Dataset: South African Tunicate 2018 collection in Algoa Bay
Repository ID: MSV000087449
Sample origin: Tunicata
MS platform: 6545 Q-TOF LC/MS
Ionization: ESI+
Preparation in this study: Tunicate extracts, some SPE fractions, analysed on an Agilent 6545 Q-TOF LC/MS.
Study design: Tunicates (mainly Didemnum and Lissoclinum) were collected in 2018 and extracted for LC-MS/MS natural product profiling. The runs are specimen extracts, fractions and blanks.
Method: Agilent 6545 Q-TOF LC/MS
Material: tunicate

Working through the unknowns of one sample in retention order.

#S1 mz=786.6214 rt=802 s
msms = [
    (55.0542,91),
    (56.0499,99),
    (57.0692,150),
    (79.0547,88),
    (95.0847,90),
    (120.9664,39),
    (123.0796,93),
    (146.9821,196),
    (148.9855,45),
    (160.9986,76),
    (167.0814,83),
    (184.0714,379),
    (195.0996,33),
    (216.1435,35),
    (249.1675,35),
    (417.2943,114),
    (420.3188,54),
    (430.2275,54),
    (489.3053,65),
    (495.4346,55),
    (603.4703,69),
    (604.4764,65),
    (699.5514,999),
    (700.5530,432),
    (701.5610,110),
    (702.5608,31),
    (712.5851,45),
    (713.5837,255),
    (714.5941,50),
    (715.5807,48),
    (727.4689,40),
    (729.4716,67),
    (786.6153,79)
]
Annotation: Small ions: 57.0692 C4H9+, 56.0499 C3H6N+, 55.0542 C4H7+. No formula scored well. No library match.

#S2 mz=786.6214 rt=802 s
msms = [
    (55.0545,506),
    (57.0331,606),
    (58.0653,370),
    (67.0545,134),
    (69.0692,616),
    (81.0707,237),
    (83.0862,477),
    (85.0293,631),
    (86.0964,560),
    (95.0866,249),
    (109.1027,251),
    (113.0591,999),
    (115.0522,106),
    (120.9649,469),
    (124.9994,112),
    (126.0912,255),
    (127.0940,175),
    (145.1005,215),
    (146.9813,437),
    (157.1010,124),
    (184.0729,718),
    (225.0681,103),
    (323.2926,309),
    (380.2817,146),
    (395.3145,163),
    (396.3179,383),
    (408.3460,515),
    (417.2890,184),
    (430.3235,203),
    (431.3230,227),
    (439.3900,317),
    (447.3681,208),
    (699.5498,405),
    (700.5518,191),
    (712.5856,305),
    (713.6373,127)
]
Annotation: Small ions: 86.0964 C5H12N+, 69.0692 C5H9+, 57.0331 C3H5O+. No formula scored well. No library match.

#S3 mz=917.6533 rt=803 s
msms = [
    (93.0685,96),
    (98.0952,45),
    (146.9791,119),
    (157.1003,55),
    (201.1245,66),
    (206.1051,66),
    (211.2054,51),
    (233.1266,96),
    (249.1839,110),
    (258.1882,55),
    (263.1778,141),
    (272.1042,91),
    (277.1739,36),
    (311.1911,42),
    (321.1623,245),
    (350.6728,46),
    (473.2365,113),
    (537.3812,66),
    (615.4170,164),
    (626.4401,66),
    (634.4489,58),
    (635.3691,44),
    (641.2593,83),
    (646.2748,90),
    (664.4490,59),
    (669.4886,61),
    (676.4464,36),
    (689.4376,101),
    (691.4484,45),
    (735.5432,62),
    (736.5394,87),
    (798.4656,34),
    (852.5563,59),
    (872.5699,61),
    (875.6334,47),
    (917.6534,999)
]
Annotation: Small ions: 157.1003 C12H13+. No formula scored well. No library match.

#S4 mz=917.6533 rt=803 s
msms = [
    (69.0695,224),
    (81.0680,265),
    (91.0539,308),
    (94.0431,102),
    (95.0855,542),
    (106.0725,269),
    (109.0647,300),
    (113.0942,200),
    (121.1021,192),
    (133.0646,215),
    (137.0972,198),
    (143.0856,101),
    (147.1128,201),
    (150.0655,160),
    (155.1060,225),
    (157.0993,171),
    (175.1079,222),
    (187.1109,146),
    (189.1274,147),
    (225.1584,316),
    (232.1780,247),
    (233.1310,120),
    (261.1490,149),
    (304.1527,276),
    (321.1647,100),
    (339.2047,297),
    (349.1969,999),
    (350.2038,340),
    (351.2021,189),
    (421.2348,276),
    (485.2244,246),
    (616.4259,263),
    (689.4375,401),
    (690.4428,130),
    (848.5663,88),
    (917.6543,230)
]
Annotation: Small ions: 95.0855 C7H11+, 91.0539 C7H7+, 69.0695 C5H9+. Commonly read as 91.0539 (benzyl or tropylium), though other structures fit. No formula scored well. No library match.

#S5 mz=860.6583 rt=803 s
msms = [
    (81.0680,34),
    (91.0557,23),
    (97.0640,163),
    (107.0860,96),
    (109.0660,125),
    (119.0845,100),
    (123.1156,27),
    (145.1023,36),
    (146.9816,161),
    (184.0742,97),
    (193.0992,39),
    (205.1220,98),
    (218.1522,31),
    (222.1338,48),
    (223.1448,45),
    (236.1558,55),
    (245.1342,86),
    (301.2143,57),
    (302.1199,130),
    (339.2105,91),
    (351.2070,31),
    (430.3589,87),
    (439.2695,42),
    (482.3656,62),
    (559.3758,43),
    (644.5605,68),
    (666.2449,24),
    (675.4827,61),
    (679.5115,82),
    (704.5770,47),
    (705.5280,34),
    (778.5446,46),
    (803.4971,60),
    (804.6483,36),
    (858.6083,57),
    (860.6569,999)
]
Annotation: Small ions: 107.0860 C8H11+. No formula scored well. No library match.

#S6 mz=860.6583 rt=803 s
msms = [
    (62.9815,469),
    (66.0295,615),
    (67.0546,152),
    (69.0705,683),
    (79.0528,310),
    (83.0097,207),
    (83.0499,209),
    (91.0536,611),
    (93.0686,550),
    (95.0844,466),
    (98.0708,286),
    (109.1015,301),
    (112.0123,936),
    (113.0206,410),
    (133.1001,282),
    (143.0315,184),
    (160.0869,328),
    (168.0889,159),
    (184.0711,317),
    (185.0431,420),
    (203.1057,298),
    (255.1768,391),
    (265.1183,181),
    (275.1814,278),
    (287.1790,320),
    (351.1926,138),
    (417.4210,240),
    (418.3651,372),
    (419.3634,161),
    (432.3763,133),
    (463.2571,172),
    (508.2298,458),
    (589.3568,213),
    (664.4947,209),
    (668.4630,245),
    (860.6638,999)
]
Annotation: Small ions: 109.1015 C8H13+, 91.0536 C7H7+, 69.0705 C5H9+. Commonly read as 91.0536 (benzyl or tropylium), though other structures fit. No formula scored well. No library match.

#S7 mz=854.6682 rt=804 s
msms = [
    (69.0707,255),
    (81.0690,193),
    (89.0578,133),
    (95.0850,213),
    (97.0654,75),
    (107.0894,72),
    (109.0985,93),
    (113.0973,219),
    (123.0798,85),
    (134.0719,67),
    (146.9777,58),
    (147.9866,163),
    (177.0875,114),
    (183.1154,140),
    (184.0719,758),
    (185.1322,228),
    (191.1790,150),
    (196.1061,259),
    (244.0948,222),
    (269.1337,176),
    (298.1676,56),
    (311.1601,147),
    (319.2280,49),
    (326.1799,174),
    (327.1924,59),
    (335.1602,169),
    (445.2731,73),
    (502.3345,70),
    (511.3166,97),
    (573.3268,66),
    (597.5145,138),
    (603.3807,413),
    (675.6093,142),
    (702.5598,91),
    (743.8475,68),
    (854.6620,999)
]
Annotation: Small ions: 95.0850 C7H11+, 81.0690 C6H9+, 69.0707 C5H9+. No formula scored well. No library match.

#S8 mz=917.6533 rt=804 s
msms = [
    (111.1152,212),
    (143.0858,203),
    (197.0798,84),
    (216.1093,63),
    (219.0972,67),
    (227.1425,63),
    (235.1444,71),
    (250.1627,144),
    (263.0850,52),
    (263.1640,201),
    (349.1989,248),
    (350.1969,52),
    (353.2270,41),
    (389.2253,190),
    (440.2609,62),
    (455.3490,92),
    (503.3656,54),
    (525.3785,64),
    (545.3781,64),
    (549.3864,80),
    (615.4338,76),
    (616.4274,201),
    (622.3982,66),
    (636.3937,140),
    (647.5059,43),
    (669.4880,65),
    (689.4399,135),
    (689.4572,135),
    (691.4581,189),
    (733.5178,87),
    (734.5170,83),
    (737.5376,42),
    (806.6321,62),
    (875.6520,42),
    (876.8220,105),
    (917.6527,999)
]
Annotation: Small ions: 143.0858 C11H11+. No formula scored well. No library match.

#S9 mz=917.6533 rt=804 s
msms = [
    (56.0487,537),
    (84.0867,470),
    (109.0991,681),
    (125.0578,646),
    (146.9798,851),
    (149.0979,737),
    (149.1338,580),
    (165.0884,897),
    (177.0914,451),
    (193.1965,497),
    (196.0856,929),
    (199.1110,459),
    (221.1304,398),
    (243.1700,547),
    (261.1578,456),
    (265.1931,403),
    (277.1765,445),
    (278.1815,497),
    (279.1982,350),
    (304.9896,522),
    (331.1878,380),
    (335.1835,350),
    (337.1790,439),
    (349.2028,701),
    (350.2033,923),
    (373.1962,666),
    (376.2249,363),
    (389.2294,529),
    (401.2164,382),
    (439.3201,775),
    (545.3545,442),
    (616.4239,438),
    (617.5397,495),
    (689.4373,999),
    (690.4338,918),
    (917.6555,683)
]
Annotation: Small ions: 56.0487 C3H6N+. No formula scored well. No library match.

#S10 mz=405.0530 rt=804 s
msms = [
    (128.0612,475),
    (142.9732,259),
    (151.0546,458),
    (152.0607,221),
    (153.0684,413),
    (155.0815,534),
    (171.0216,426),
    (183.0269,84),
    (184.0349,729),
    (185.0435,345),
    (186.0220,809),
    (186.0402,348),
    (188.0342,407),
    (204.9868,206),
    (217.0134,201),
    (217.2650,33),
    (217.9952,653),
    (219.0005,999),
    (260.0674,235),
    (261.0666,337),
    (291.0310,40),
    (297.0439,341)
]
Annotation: C24H18ClS2+; most likely C24H18ClS2 as [M]+. No structure assigned. This scan alone may not settle the call. Confidence 0.72.

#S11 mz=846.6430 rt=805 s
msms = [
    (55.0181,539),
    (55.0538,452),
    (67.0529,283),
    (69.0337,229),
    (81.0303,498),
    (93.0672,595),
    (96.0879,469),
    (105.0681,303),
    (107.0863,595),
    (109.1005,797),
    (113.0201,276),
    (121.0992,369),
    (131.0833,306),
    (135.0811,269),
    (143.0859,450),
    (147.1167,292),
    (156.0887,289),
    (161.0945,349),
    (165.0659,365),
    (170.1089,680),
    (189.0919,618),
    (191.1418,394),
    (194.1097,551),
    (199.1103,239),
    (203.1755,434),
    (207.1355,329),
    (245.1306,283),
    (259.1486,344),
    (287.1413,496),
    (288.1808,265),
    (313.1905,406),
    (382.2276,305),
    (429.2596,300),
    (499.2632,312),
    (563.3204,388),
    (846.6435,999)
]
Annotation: Small ions: 109.1005 C8H13+, 107.0863 C8H11+, 55.0181 C3H3O+. No formula scored well. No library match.

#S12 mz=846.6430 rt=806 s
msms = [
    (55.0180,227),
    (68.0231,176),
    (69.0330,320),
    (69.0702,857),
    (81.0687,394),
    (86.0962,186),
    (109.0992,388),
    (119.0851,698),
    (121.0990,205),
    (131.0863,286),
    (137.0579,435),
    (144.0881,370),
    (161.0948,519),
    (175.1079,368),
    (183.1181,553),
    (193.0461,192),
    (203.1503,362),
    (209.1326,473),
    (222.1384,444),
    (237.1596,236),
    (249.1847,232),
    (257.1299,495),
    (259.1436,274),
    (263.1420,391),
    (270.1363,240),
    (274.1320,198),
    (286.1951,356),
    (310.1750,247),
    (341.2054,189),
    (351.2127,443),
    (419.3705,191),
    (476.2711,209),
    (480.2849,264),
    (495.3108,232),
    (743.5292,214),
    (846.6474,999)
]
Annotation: Small ions: 131.0863 C10H11+, 119.0851 C9H11+, 69.0702 C5H9+. No formula scored well. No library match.

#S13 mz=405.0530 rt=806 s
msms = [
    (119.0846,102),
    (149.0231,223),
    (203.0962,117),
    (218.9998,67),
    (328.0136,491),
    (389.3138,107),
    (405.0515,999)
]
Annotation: Ion formula probably C24H18ClS2+. This scan alone may not settle the call. Confidence 0.74.

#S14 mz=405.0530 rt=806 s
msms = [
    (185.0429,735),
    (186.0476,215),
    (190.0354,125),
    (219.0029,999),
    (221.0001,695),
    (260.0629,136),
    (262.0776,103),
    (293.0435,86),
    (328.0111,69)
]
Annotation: C24H18ClS2+; most likely C24H18ClS2 as [M]+. No structure assigned.

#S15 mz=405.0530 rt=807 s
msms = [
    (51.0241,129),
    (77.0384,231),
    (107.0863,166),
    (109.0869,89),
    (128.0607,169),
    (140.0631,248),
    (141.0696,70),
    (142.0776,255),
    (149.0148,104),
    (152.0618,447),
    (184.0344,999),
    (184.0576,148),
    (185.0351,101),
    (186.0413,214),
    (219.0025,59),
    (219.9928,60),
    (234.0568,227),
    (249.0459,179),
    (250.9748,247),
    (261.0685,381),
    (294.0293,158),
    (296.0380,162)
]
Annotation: C24H18ClS2+; most likely C24H18ClS2 as [M]+. No structure assigned. This scan alone may not settle the call. Confidence 0.72.

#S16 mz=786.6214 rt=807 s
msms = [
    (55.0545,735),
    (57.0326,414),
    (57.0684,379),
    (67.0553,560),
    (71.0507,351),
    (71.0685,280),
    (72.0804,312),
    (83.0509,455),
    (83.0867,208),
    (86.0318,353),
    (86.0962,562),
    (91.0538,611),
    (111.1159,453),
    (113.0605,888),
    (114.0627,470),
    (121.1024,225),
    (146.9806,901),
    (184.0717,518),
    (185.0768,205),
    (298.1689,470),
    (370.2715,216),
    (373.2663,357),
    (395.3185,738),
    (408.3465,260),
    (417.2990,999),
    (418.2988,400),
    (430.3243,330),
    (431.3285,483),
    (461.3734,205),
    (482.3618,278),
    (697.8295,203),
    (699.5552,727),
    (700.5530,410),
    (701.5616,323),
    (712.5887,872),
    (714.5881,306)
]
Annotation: Small ions: 113.0605 C6H9O2+, 91.0538 C7H7+, 55.0545 C4H7+. Commonly read as 91.0538 (benzyl or tropylium), though other structures fit. No formula scored well. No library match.
